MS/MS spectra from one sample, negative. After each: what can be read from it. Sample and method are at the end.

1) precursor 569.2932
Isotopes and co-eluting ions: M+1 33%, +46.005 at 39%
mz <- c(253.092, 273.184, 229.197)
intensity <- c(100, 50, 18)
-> A weak lead: MGMG 18:5, C27H42O9, [M+CH3COO]-. It comes off at 1.5 min. Collision energy 30.
Peak formulas, by exact mass: 273.184: C18H25O2- | 253.092: C9H17O8- | 229.197: C17H25-

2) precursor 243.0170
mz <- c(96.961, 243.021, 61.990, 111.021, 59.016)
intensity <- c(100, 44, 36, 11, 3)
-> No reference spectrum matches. Formula candidates: C7H7N4O4S-, score 0.21. Losses from the precursor: C6H10O4 to 96.961. It comes off at 1.5 min. Collision energy 30.

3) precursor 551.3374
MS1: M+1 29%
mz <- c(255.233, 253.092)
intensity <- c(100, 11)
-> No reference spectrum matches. Formula candidates: C27H51O11-, score 0.16. It comes off at 1.5 min. Collision energy 30.

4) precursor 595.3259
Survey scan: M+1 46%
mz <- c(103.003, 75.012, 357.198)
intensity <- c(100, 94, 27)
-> Best ion formula, uncertain: C28H52O11P-. This ion alone may not settle the call. It comes off at 1.5 min. Collision energy 30.

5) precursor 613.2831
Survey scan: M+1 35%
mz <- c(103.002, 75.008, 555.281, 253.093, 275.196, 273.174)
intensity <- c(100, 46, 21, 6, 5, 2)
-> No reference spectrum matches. Formula: undetermined. Low-mass fragments fit 103.002 C3H3O4-, 75.008 C2H3O3-. It comes off at 1.5 min. Collision energy 30.

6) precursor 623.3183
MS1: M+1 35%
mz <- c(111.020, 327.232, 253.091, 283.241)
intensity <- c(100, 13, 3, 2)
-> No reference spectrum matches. Formula candidates: C31H47N2O11-, score 0.10. It comes off at 1.5 min. Collision energy 30.

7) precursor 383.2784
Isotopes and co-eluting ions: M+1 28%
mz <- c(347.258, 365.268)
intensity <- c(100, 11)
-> Ion C22H39O5-, likely [M-H]- of C22H40O5; structure open. It comes off at 1.5 min. Collision energy 30.
Ranked candidates for C22H40O5 [M-H]-: CCCCC(C)CC(O)CCC1C(O)CC(=O)C1CCCCCCC(=O)O (in silico) 0.07 | CCCCC(C)(O)CC=CC1C(O)CC(=O)C1CCCCCCC(O)CO 0.03 | CCCCC(C)(C)C(O)CCC1C(O)CC(=O)C1CCCCCCC(=O)O (in silico) 0.03 | none of these 0.87
Peak formulas, by exact mass: 365.268: C22H37O4- (H2O lost) | 347.258: C22H35O3- (2 H2O lost)

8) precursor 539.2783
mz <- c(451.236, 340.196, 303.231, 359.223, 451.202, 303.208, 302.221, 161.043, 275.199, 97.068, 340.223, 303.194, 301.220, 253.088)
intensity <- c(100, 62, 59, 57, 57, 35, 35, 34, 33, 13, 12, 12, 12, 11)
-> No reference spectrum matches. Formula candidates: C27H43N2O7S-, score 0.09. It comes off at 1.5 min. Collision energy 30.

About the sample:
Study organism: Galaxea fascicularis, Clavularia inflata
MS platform: ABI Sciex 6600 TripleTOF
Material: whole coral holobiont
Method: HILIC, negative mode
Time: 72 h
Treatment: heat stress (33 °C)
This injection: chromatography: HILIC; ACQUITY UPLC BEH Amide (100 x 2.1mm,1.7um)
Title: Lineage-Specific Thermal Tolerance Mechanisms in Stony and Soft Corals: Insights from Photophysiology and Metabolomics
